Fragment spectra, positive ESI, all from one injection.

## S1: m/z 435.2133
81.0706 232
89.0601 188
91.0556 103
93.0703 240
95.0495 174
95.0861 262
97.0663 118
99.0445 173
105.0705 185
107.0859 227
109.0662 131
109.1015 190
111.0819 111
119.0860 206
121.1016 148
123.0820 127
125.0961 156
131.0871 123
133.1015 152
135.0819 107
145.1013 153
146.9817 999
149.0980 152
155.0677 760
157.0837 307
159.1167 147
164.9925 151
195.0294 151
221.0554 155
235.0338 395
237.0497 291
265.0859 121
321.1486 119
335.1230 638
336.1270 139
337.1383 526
Small ions: 159.1167 C12H15+, 145.1013 C11H13+, 125.0961 C8H13O+, 121.1016 C9H13+, 119.0860 C9H11+, 109.1015 C8H13+, 107.0859 C8H11+, 105.0705 C8H9+, 99.0445 C5H7O2+, 95.0861 C7H11+, 95.0495 C6H7O+, 93.0703 C7H9+, 89.0601 C4H9O2+, 81.0706 C6H9+. RT = 284 s

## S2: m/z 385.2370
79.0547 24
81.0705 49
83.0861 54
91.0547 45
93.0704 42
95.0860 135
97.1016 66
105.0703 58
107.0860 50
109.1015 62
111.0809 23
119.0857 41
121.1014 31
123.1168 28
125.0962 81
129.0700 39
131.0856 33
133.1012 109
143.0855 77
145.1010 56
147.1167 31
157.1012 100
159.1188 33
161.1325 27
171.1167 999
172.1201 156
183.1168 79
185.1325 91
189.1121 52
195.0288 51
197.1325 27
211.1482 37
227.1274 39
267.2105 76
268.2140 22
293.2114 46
Likely formula C24H32O4 ([M+H]+, ion C24H33O4+). RT = 297 s.
Candidates, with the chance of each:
- Abiesadine i, CC(C)(O)c1ccc2c(c1)CCC1C(C)(COC(=O)CCC(=O)O)CCCC21C as [M+H-H2O]+ 0.09
- C=C(C)c1ccc2c(c1)CCC1C(C)(COC(=O)CCC(=O)O)CCCC21C as [M+H]+ (in silico) 0.03
- other 0.88
Assigned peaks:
- 81.0705 C6H9+
- 83.0861 C6H11+
- 91.0547 C7H7+
- 93.0704 C7H9+
- 95.0860 C7H11+
- 97.1016 C7H13+
- 105.0703 C8H9+
- 107.0860 C8H11+
- 109.1015 C8H13+
- 119.0857 C9H11+
- 125.0962 C8H13O+
- 143.0855 C11H11+
- 145.1010 C11H13+
- 157.1012 C12H13+
- 171.1167 C13H15+
- 183.1168 C14H15+
- 185.1325 C14H17+
- 189.1121 C9H17O4+
- 267.2105 C20H27+
- 293.2114 C18H29O3+ (loss of C6H4O)

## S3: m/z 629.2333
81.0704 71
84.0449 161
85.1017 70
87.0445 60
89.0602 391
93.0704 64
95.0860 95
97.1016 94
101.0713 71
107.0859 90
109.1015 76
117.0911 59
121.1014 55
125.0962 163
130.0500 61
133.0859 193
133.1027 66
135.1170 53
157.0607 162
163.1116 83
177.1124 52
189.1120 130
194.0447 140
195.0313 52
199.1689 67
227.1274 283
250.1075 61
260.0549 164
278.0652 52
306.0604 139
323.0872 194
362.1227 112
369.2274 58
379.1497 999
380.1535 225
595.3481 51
Small ions: 157.0607 C6H9N2O3+, 135.1170 C10H15+, 130.0500 C5H8NO3+, 125.0962 C8H13O+, 121.1014 C9H13+, 117.0911 C6H13O2+, 109.1015 C8H13+, 107.0859 C8H11+, 101.0713 C4H9N2O+, 97.1016 C7H13+, 95.0860 C7H11+, 93.0704 C7H9+, 89.0602 C4H9O2+, 87.0445 C4H7O2+, 85.1017 C6H13+, 84.0449 C4H6NO+, 81.0704 C6H9+. Tentative formulas, best first: C31H37N2O12+ (score 0.10, explains 94%). RT = 300 s

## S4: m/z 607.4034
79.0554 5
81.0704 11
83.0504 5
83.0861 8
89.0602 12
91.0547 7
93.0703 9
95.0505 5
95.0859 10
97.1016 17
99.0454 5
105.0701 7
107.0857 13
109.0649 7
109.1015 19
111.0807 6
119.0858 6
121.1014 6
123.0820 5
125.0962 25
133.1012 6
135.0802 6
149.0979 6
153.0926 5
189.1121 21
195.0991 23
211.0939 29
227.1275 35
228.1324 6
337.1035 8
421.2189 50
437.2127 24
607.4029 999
Likely formula C29H60O11 ([M+Na]+, ion C29H60NaO11+). Class: Organooxygen compounds. This ion alone may not settle the call. RT = 304 s.
Assigned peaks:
- 81.0704 C6H9+
- 83.0861 C6H11+
- 89.0602 C4H9O2+
- 91.0547 C7H7+
- 93.0703 C7H9+
- 95.0859 C7H11+
- 97.1016 C7H13+
- 105.0701 C8H9+
- 107.0857 C8H11+
- 109.0649 C7H9O+
- 109.1015 C8H13+
- 111.0807 C7H11O+
- 119.0858 C9H11+
- 121.1014 C9H13+
- 125.0962 C8H13O+
- 135.0802 C9H11O+
- 189.1121 C9H17O4+
- 227.1275 C12H19O4+
- 607.4029 C29H60NaO11+ (precursor)

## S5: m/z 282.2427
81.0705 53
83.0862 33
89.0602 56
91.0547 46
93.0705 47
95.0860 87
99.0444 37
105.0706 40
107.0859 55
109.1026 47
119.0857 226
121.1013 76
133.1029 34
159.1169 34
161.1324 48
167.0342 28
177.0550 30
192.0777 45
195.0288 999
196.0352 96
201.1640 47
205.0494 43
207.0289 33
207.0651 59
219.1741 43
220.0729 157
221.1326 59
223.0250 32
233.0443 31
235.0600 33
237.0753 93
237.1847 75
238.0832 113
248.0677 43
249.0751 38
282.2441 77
Ion formula probably C17H32NO2+. Some main peaks are unassigned, so the spectrum may be mixed. RT = 289 s

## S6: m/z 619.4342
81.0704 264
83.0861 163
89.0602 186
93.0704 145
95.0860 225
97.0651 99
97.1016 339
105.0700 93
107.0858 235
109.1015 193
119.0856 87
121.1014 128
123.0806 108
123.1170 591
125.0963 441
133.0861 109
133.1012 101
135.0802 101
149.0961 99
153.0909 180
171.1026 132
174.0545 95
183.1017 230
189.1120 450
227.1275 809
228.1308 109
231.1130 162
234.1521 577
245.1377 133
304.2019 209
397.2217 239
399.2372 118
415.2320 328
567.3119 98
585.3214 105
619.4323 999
Small ions: 149.0961 C10H13O+, 125.0963 C8H13O+, 123.1170 C9H15+, 123.0806 C8H11O+, 121.1014 C9H13+, 119.0856 C9H11+, 109.1015 C8H13+, 107.0858 C8H11+, 105.0700 C8H9+, 97.1016 C7H13+, 97.0651 C6H9O+, 95.0860 C7H11+, 93.0704 C7H9+, 89.0602 C4H9O2+, 83.0861 C6H11+, 81.0704 C6H9+. RT = 298 s

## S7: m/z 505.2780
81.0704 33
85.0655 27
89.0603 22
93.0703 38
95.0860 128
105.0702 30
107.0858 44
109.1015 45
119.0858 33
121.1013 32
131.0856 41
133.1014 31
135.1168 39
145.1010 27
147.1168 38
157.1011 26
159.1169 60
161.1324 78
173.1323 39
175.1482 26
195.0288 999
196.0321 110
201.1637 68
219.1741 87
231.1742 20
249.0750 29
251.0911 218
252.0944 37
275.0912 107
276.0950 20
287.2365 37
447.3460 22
Ion formula probably C28H41O8+. RT = 294 s.
Assigned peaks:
- 95.0860 C7H11+
- 107.0858 C8H11+
- 109.1015 C8H13+
- 131.0856 C10H11+
- 159.1169 C12H15+
- 161.1324 C12H17+
- 195.0288 C9H7O5+
- 201.1637 C15H21+
- 219.1741 C15H23O+
- 251.0911 C13H15O5+
- 275.0912 C15H15O5+

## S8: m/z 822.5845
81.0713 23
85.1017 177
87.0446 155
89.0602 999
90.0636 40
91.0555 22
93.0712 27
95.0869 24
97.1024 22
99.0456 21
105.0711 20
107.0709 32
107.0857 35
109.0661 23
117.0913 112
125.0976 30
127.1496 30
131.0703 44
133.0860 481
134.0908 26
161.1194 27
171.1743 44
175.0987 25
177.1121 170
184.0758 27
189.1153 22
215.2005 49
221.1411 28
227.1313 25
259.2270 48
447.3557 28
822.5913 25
Small ions: 117.0913 C6H13O2+, 89.0602 C4H9O2+, 87.0446 C4H7O2+, 85.1017 C6H13+. RT = 301 s

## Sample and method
Source given for the study: environmental samples
Acquired on: Q Exactive
Preparation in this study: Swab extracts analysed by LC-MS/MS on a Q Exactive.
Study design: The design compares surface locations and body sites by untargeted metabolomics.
Run details: area: Driver; material: car surface swab
Project: MS Human habitat Group 3
